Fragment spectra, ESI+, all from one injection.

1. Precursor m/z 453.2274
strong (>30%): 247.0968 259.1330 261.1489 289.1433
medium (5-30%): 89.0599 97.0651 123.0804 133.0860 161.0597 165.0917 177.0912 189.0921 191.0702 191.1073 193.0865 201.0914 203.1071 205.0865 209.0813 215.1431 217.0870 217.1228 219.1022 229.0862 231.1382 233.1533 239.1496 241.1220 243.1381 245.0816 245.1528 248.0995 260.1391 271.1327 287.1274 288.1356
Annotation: Best ion formula, uncertain: C27H33O6+. It comes off at 6.4 min.

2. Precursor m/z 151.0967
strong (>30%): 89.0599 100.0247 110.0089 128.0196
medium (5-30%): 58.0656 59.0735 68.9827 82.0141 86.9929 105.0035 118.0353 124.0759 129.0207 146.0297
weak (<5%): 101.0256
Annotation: Ion formula C6H15O4+; adduct and structure open. Possibly formed in the source. Some main peaks are unassigned, so the spectrum may be mixed. It comes off at 6.4 min.

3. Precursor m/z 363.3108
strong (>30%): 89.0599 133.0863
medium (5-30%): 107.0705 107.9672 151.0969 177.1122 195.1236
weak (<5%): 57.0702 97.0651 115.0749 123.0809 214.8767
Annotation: Fragment formulas: 195.1236 C8H19O5+, 151.0969 C6H15O4+. Tentatively 3,6,9,12-Tetraoxatetracosan-1-ol, CCCCCCCCCCCCOCCOCCOCCOCCO or a related isomer (C20H42O5, [M+H]+). Class: Organooxygen compounds. It comes off at 6.4 min.
Ranked candidates for C20H42O5 [M+H]+: 3,6,9,12-Tetraoxatetracosan-1-ol, CCCCCCCCCCCCOCCOCCOCCOCCO, p=0.60 | something else, p=0.40

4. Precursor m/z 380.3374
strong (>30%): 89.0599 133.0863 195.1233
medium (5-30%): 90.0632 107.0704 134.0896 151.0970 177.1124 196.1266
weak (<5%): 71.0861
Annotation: Fragment formulas: 195.1233 C8H19O5+, 151.0970 C6H15O4+, 107.0704 C4H11O3+. Tentatively 3,6,9,12-Tetraoxatetracosan-1-ol, CCCCCCCCCCCCOCCOCCOCCOCCO or a related isomer (C20H42O5, [M+NH4]+). Class: Organooxygen compounds. It comes off at 6.4 min.
Ranked candidates for C20H42O5 [M+NH4]+: 3,6,9,12-Tetraoxatetracosan-1-ol, CCCCCCCCCCCCOCCOCCOCCOCCO, p=0.69 | 2-[2-[2-(2-dodecan-2-yloxyethoxy)ethoxy]ethoxy]ethanol, CCCCCCCCCCC(C)OCCOCCOCCOCCO, p=0.09 | 2-[2-[2-(2-dodecan-3-yloxyethoxy)ethoxy]ethoxy]ethanol, CCCCCCCCCC(CC)OCCOCCOCCOCCO, p=0.06 | something else, p=0.16

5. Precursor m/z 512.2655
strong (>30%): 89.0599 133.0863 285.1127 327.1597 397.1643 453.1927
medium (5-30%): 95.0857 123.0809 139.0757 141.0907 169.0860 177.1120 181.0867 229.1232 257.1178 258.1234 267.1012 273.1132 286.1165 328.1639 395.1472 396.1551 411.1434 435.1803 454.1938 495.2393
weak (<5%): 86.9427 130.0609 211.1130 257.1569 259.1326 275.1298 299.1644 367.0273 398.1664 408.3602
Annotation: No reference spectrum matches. Ranked ion formulas (unconfirmed): C29H38NO7+ 0.69. Losses from the precursor: NH3 to 495.2393, C3H9N to 453.1927. Low-mass fragments fit 139.0757 C8H11O2+, 133.0863 C6H13O3+, 89.0599 C4H9O2+. Commonly read as 133.0863 (polyethylene glycol unit), 89.0599 (polyethylene glycol unit), though other structures fit. It comes off at 6.4 min.

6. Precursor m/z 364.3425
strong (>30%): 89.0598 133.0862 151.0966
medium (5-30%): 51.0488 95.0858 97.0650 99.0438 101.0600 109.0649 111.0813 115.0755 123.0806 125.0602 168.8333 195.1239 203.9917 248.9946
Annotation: Tentatively 2-[2-(2-tetradecoxyethoxy)ethoxy]ethanol, CCCCCCCCCCCCCCOCCOCCOCCO or a related isomer (C20H42O4, [M+NH4]+). Class: Organooxygen compounds. It comes off at 6.4 min.
Ranked candidates for C20H42O4 [M+NH4]+: 2-[2-(2-tetradecoxyethoxy)ethoxy]ethanol, CCCCCCCCCCCCCCOCCOCCOCCO, p=0.34 | something else, p=0.66

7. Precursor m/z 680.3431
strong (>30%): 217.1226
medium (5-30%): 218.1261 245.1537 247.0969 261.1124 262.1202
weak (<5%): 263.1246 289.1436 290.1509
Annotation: Best ion formula, uncertain: C38H50NO10+. This scan alone may not settle the call. It comes off at 6.4 min.

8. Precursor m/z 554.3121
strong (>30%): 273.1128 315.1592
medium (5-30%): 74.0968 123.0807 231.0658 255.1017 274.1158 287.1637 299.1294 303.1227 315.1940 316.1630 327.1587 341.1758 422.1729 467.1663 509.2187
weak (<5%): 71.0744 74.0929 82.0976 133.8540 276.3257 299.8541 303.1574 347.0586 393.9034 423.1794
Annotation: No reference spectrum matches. Formula: undetermined. Low-mass fragments fit 74.0968 C4H12N+. It comes off at 6.5 min.

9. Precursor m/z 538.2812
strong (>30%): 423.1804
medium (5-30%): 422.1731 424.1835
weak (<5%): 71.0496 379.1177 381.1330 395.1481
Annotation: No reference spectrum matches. Ranked ion formulas (unconfirmed): C31H40NO7+ 0.66. Top candidate: [M+H]+ of C31H39NO7. It comes off at 6.5 min.

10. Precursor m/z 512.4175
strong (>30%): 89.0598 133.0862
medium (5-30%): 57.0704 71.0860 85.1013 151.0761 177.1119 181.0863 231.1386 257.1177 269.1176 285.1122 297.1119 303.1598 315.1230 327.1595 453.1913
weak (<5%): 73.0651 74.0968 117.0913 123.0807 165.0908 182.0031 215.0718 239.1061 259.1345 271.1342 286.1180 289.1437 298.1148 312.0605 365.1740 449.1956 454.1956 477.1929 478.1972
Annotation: Likely formula C26H54O8 ([M+NH4]+, ion C26H58NO8+). Class: Organooxygen compounds. This scan alone may not settle the call. It comes off at 6.5 min.
Ranked candidates for C26H54O8 [M+NH4]+: Dodecylheptaglycol, CCCCCCCCCCCCOCCOCCOCCOCCOCCOCCOCCO, p=0.26 | CCCCCCCCCCC(C)OCCOCCOCCOCCOCCOCCOCCO (in silico), p=0.03 | something else, p=0.71

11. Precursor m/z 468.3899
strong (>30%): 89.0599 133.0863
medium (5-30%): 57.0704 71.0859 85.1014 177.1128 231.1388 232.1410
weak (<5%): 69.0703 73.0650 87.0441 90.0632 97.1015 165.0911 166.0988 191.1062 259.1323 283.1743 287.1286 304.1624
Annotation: Tentatively Hexaethylene glycol monododecyl ether, CCCCCCCCCCCCOCCOCCOCCOCCOCCOCCO or a related isomer (C24H50O7, [M+NH4]+). Class: Organooxygen compounds. It comes off at 6.5 min.
Ranked candidates for C24H50O7 [M+NH4]+: Hexaethylene glycol monododecyl ether, CCCCCCCCCCCCOCCOCCOCCOCCOCCOCCO, p=0.55 | something else, p=0.45

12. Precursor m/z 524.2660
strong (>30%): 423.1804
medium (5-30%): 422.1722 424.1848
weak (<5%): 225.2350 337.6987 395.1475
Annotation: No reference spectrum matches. Ranked ion formulas (unconfirmed): C30H38NO7+ 0.14. It comes off at 6.5 min.

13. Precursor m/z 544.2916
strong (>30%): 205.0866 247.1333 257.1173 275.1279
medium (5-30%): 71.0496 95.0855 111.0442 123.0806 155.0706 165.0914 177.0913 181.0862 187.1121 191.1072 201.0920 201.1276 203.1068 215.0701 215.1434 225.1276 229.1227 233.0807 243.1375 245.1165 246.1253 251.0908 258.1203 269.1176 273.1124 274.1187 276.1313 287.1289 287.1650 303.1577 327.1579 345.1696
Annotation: Likely formula C30H38O8 ([M+NH4]+, ion C30H42NO8+). It comes off at 6.5 min.

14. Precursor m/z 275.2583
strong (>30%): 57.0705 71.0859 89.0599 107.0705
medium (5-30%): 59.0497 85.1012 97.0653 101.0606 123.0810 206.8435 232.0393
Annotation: Tentatively 2-(2-dodecoxyethoxy)ethanol, CCCCCCCCCCCCOCCOCCO or a related isomer (C16H34O3, [M+H]+). Class: Organooxygen compounds. It comes off at 6.5 min.
Ranked candidates for C16H34O3 [M+H]+: 2-(2-dodecoxyethoxy)ethanol, CCCCCCCCCCCCOCCOCCO, p=0.67 | 3-dodecoxy-2-methoxypropan-1-ol, CCCCCCCCCCCCOCC(CO)OC, p=0.03 | something else, p=0.30

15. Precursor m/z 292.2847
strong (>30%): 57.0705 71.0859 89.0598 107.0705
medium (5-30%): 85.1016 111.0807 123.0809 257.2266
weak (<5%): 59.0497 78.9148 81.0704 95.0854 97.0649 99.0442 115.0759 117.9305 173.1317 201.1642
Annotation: Main product ions: 107.0705 C4H11O3+, 85.1016 C6H13+, 71.0859 C5H11+, 57.0705 C4H9+. Tentatively 2-(2-dodecoxyethoxy)ethanol, CCCCCCCCCCCCOCCOCCO or a related isomer (C16H34O3, [M+NH4]+). Class: Organooxygen compounds. It comes off at 6.5 min.
Ranked candidates for C16H34O3 [M+NH4]+: 2-(2-dodecoxyethoxy)ethanol, CCCCCCCCCCCCOCCOCCO, p=0.56 | something else, p=0.44

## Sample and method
Sample origin: Homo sapiens
Mass spectrometer: Q Exactive
Preparation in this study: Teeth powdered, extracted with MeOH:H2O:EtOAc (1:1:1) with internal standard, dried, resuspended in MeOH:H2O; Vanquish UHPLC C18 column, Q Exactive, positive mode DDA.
Treatment: peroxymonosulfate bleaching
Material: tooth crown (enamel and dentin)
Method: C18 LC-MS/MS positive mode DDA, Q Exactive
Study: phase 3 300 human teeth samples
Tags: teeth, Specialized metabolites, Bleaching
